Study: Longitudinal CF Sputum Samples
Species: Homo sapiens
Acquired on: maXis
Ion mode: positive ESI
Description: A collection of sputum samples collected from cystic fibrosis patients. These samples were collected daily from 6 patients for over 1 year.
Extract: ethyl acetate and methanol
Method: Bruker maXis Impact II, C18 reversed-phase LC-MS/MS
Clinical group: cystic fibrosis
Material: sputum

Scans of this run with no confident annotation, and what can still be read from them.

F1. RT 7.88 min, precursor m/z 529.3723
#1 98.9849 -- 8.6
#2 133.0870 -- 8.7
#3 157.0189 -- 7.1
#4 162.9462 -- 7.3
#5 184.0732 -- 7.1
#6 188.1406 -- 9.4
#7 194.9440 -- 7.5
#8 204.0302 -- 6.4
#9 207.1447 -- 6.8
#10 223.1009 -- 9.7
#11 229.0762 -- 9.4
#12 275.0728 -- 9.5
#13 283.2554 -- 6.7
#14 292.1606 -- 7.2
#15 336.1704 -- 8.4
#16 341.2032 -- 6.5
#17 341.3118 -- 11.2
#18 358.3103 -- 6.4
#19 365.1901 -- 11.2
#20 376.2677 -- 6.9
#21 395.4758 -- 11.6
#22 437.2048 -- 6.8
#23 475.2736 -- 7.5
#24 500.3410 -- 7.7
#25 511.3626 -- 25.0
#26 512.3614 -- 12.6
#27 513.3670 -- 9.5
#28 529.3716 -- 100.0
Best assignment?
Best ion formula, uncertain: C29H53O8+.

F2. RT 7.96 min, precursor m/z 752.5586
#1 91.0528 -- 13.2
#2 149.1335 -- 10.2
#3 163.1128 -- 16.3
#4 164.0084 -- 12.0
#5 184.0737 -- 100.0
#6 185.0741 -- 15.4
#7 203.1770 -- 11.1
#8 204.1784 -- 12.0
#9 281.1277 -- 11.0
#10 339.2883 -- 22.1 <C21H39O3+>
#11 361.2719 -- 99.8 <C23H37O3+>
#12 362.2724 -- 24.9
#13 363.2879 -- 16.8 <C23H39O3+>
#14 364.2600 -- 12.2 <C18H39NO4P+>
#15 386.2787 -- 10.5
#16 387.2870 -- 17.3
#17 390.3112 -- 12.1 <C21H45NO3P+>
#18 392.2920 -- 12.5 <C20H43NO4P+>
#19 393.2866 -- 17.7 <C23H39NO4+•>
#20 401.1605 -- 11.0
#21 478.3043 -- 9.9
#22 551.4981 -- 13.8
#23 573.4866 -- 25.8 <C37H65O4+>
#24 611.5430 -- 28.7
#25 612.5422 -- 10.0
#26 614.5632 -- 20.8
#27 734.5744 -- 13.4
#28 748.6134 -- 23.6
Which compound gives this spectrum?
Best ion formula, uncertain: C43H79NO7P+. Likely class: Glycerophospholipids. (p = 0.82)

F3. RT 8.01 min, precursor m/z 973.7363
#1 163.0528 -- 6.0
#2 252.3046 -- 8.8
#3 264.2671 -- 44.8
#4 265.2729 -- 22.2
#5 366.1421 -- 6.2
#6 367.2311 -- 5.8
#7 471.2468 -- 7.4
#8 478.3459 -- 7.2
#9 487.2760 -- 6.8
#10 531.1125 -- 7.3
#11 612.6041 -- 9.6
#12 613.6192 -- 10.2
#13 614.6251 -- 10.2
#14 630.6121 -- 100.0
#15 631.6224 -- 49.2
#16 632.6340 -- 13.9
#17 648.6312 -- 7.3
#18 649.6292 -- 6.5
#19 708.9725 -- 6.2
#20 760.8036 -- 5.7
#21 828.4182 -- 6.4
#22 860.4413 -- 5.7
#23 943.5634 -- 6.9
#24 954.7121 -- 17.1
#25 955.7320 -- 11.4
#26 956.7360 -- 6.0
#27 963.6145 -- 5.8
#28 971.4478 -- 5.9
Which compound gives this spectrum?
Ion formula C54H102NO13+; adduct and structure open. What was isolated is the M+1 isotope of that ion.

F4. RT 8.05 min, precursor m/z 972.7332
#1 175.1568 -- 7.6
#2 252.2690 -- 12.6 <C17H34N+>
#3 264.2676 -- 89.5 <C18H34N+>
#4 265.2748 -- 24.1
#5 342.0315 -- 8.3 <C9H12NO13+>
#6 361.2726 -- 11.7 <C23H37O3+>
#7 367.1461 -- 9.0
#8 376.1398 -- 8.2 <C19H22NO7+>
#9 381.2405 -- 8.3 <C25H33O3+>
#10 402.0995 -- 7.9
#11 502.2275 -- 9.3 <C23H36NO11+>
#12 519.2662 -- 9.1
#13 601.6029 -- 11.2
#14 612.6086 -- 45.8 <C42H78NO+>
#15 613.6094 -- 16.3
#16 617.5032 -- 12.6 <C38H67NO5+•>
#17 630.6137 -- 100.0
#18 630.6929 -- 10.8 <C44H88N+>
#19 631.6175 -- 52.1
#20 632.6183 -- 13.8
#21 641.6580 -- 7.6 <C45H85O+>
#22 648.6292 -- 9.0 <C42H82NO3+>
#23 756.5499 -- 8.9 <C38H78NO13+>
#24 894.9720 -- 7.5
#25 907.2892 -- 8.0
#26 954.7225 -- 14.7 <C54H100NO12+ loss of H2O>
#27 955.7277 -- 17.0 <C54H101NO12+•>
#28 970.8300 -- 7.6
Annotation?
Ion formula C54H102NO13+; adduct and structure open. Likely class: Sphingolipids. (p = 0.99)

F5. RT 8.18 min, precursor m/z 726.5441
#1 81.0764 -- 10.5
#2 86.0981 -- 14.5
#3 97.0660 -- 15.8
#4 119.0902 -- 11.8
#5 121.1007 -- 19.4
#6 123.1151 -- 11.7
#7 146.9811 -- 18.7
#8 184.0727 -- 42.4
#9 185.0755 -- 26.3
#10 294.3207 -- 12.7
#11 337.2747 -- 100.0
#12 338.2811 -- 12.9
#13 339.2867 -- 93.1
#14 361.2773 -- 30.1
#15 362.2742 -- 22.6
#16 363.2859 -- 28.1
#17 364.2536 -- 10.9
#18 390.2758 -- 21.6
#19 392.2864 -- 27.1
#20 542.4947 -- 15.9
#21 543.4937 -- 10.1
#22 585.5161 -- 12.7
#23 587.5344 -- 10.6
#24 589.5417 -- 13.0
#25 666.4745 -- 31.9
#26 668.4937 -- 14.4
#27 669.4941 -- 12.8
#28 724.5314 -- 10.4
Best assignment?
Ion formula C41H77NO7P+; adduct and structure open. A better scan would help confirm this.

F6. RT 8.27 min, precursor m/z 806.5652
#1 111.1143 -- 4.5
#2 146.9805 -- 11.2
#3 147.9914 -- 6.4
#4 184.0731 -- 100.0
#5 262.2521 -- 8.2 <C18H32N+>
#6 264.2670 -- 8.2 <C18H34N+>
#7 314.1966 -- 4.8 <C16H28NO5+>
#8 341.3260 -- 5.2
#9 361.3094 -- 7.5 <C24H41O2+>
#10 385.2668 -- 7.2
#11 464.3404 -- 4.7
#12 468.7546 -- 5.7
#13 479.3232 -- 6.2
#14 601.5149 -- 4.6
#15 604.5281 -- 6.5 <C38H70NO4+>
#16 618.5198 -- 6.2 <C35H73NO5P+>
#17 619.5143 -- 4.8
#18 623.5046 -- 15.8 <C41H67O4+>
#19 624.5032 -- 6.5
#20 625.5203 -- 18.0 <C41H69O4+>
#21 626.5336 -- 9.9
#22 666.5796 -- 4.7 <C44H76NO3+>
#23 747.5081 -- 6.8
#24 749.4985 -- 11.8 <C42H72NO8P+•>
#25 751.5182 -- 5.9
#26 790.9505 -- 5.0
#27 804.5799 -- 4.6
#28 806.5610 -- 19.3 <C46H81NO8P+ (precursor)>
Best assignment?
C46H81NO8P+; most likely C46H80NO8P as [M+H]+. No structure assigned. (p = 0.74)

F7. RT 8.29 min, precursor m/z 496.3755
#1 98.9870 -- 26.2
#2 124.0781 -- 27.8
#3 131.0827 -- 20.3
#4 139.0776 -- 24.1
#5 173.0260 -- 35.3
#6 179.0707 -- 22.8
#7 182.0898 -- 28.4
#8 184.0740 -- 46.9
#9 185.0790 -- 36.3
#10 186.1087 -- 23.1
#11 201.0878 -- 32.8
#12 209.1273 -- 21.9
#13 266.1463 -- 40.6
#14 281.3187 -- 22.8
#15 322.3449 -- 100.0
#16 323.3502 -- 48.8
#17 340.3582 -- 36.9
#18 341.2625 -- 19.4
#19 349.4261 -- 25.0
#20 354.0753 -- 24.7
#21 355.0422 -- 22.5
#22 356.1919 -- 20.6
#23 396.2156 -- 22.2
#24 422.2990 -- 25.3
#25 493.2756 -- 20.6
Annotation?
Best ion formula, uncertain: C25H55NO6P+.

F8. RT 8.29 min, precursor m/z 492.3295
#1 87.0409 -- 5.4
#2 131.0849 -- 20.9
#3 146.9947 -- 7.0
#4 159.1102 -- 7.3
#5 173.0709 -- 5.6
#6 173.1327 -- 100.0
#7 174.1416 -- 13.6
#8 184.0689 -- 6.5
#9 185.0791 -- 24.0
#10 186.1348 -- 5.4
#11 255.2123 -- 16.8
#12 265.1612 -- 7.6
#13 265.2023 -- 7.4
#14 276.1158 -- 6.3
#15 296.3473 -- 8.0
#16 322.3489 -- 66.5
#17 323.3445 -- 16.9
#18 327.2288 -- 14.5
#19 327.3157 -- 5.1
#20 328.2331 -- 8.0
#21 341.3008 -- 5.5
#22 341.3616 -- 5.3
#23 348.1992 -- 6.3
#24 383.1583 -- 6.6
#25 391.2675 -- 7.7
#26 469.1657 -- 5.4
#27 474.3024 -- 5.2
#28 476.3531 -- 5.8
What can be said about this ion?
Best ion formula, uncertain: C28H46NO6+. A better scan would help confirm this.

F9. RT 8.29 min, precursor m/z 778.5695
#1 148.1207 -- 7.2
#2 168.0647 -- 6.9 <C8H10NO3+>
#3 184.0734 -- 100.0
#4 212.1520 -- 6.9
#5 337.2783 -- 15.5
#6 361.2899 -- 7.9 <C27H37+>
#7 364.2939 -- 7.0
#8 385.2771 -- 7.8
#9 387.2878 -- 21.8 <C25H39O3+>
#10 389.3066 -- 49.1
#11 392.2926 -- 39.7
#12 418.3185 -- 6.1
#13 444.3222 -- 7.2 <C24H47NO4P+>
#14 597.4785 -- 6.2
#15 633.3658 -- 8.5
#16 637.5535 -- 8.2
#17 639.4248 -- 11.0 <C35H62NO7P+•>
#18 639.5720 -- 15.8 <C43H75O3+>
#19 640.5602 -- 8.9
#20 641.5784 -- 8.8
#21 721.4700 -- 9.8
#22 723.5042 -- 6.8
#23 774.6321 -- 22.7
#24 775.5543 -- 7.0
#25 775.6378 -- 41.4
#26 775.7933 -- 6.8
#27 776.5524 -- 17.5
#28 776.6469 -- 9.7
Annotation?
Best ion formula, uncertain: C45H81NO7P+. Likely class: Glycerophospholipids. A better scan would help confirm this. (p = 0.87)

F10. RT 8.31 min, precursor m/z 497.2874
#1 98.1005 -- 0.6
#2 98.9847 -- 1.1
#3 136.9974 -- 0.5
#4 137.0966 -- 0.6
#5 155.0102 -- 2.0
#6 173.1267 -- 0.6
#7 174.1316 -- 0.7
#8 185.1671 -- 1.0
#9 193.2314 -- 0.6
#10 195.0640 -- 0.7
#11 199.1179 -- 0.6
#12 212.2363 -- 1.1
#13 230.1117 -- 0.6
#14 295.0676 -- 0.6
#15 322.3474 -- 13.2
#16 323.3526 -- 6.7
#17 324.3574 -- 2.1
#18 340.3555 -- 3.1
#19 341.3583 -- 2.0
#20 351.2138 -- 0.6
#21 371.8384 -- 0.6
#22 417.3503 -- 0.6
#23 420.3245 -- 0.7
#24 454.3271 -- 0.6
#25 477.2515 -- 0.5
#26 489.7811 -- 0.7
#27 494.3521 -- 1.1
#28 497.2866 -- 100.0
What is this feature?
Best ion formula, uncertain: C28H42NaO6+. This ion alone may not settle the call.

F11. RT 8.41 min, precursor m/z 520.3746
#1 95.0840 -- 2.5
#2 98.9848 -- 7.1 <H4O4P+>
#3 155.0108 -- 11.2 <C3H8O5P+>
#4 184.0736 -- 2.1
#5 348.3613 -- 100.0 <C24H46N+>
#6 349.3648 -- 25.2
#7 366.3718 -- 24.5 <C24H48NO+>
#8 367.3751 -- 4.0
#9 446.3419 -- 4.0
#10 520.3715 -- 2.5 <C27H55NO6P+ (precursor)>
Annotation?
Likely the lipid LPE O-22:2 (C27H54NO6P, [M+H]+). (p = 0.89)

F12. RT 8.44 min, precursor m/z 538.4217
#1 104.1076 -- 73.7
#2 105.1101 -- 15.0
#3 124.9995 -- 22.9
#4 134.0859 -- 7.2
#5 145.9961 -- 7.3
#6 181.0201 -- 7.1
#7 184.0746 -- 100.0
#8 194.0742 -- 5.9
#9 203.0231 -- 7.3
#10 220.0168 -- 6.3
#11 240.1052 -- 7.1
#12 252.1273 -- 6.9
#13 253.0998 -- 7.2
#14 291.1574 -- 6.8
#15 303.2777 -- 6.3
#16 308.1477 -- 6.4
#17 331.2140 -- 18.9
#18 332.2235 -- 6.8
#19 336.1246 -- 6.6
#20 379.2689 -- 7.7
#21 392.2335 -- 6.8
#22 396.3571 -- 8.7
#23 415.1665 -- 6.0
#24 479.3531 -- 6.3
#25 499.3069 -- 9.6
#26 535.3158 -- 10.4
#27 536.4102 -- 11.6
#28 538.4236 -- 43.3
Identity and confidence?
C28H61NO6P+; most likely C28H60NO6P as [M+H]+. No structure assigned.

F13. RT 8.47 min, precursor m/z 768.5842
#1 146.9811 -- 6.9
#2 184.0727 -- 100.0
#3 185.0766 -- 3.9
#4 563.5367 -- 4.4 <C37H71O3+>
#5 585.5208 -- 2.5
#6 627.5288 -- 4.1
#7 707.4965 -- 7.1
#8 708.5022 -- 2.5
#9 709.5079 -- 13.6
#10 710.5139 -- 7.2 <C40H73NO7P+ loss of C4H10>
#11 711.5263 -- 2.1
#12 766.5706 -- 8.3
#13 768.5883 -- 11.2 <C44H83NO7P+ (precursor)>
What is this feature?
Best ion formula, uncertain: C44H83NO7P+. A better scan would help confirm this. (p = 0.67)

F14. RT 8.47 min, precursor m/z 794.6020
#1 86.0951 -- 2.0
#2 146.9813 -- 4.5
#3 184.0730 -- 100.0
#4 185.0757 -- 6.6
#5 587.5397 -- 2.9
#6 589.5540 -- 4.5 <C39H73O3+>
#7 733.5186 -- 7.7
#8 734.5223 -- 2.4
#9 735.5261 -- 10.3
#10 736.5298 -- 6.2 <C42H75NO7P+ loss of C4H10>
#11 737.5404 -- 4.8
#12 738.5442 -- 2.6
#13 791.6420 -- 2.4
#14 792.5786 -- 8.7
#15 794.5994 -- 13.1 <C46H85NO7P+ (precursor)>
Identity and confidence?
Best ion formula, uncertain: C46H85NO7P+. Likely class: Glycerophospholipids. (p = 0.63)

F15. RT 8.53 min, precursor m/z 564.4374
#1 62.0627 -- 2.8
#2 86.0953 -- 6.4
#3 104.1072 -- 100.0 <C5H14NO+>
#4 111.1193 -- 2.7
#5 124.9992 -- 18.8 <C2H6O4P+>
#6 126.0035 -- 2.9
#7 151.0139 -- 3.2
#8 181.0241 -- 7.2
#9 184.0735 -- 85.6
#10 184.1868 -- 3.1
#11 185.0764 -- 5.6
#12 186.0798 -- 3.3
#13 210.9620 -- 4.1
#14 229.9753 -- 2.8
#15 230.0275 -- 4.3
#16 237.0632 -- 2.7
#17 240.0966 -- 3.4
#18 262.2577 -- 3.6
#19 310.3071 -- 6.5
#20 321.3069 -- 3.1
#21 370.0305 -- 3.3
#22 392.3881 -- 2.9
#23 463.2173 -- 2.7
#24 487.2102 -- 2.8
#25 510.2979 -- 3.1
#26 521.2698 -- 2.9
#27 562.4178 -- 10.6
#28 564.4358 -- 69.6 <C30H63NO6P+ (precursor)>
What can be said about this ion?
A weak lead: LPC O-22:1, C30H62NO6P, [M+H]+. A better scan would help confirm this. (p = 0.69)
